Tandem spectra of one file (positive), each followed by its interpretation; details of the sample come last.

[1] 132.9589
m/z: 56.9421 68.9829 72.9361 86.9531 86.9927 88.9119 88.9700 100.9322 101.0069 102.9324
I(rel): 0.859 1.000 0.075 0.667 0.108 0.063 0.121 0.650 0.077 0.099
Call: Likely inorganic or metal-containing ion. Eluted at 20.0 min.

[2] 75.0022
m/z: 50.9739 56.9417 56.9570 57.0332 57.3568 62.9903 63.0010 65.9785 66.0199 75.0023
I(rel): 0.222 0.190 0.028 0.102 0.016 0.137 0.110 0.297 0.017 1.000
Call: Likely inorganic or metal-containing ion. Eluted at 20.0 min.

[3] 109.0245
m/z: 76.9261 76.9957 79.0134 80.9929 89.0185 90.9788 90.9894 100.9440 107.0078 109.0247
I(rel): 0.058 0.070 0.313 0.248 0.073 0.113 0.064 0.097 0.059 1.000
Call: Mass differences fit HF to 89.0185, C2H4 to 80.9929, CH2O to 79.0134. No formula scored well. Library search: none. Eluted at 20.0 min.

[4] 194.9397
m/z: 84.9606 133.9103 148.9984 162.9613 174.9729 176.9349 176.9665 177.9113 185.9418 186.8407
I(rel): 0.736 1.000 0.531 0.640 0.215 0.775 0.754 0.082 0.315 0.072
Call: Likely inorganic or metal-containing ion. A better scan would help confirm this. Eluted at 20.0 min.

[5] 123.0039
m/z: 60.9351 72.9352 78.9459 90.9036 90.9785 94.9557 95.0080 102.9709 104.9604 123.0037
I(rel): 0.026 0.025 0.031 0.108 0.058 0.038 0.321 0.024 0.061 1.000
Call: Likely inorganic or metal-containing ion. A better scan would help confirm this. Eluted at 20.0 min.

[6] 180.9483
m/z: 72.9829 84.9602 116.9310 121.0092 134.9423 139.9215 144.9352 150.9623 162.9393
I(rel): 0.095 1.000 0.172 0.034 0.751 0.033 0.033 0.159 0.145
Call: Likely inorganic or metal-containing ion. Eluted at 20.1 min.

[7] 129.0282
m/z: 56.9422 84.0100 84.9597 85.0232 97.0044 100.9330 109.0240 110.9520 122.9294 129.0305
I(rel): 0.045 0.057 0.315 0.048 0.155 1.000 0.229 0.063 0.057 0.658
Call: Likely inorganic or metal-containing ion. Eluted at 20.2 min.

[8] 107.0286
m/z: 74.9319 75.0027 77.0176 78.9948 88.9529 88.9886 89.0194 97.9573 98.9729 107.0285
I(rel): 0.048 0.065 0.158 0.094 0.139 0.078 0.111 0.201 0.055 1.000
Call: Mass differences fit CH2O to 77.0176, CH4O to 75.0027. No formula scored well. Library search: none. Eluted at 20.2 min.

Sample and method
Sample origin: Mus musculus
MS platform: 6545 Q-TOF LC/MS
Material: bronchoalveolar lavage fluid
Latitude and longitude as deposited: 40.00 N, 83.02 W
Treatment: LPS, no vesicle treatment
Extract: chloroform-methanol-water (1:3:1)
Health: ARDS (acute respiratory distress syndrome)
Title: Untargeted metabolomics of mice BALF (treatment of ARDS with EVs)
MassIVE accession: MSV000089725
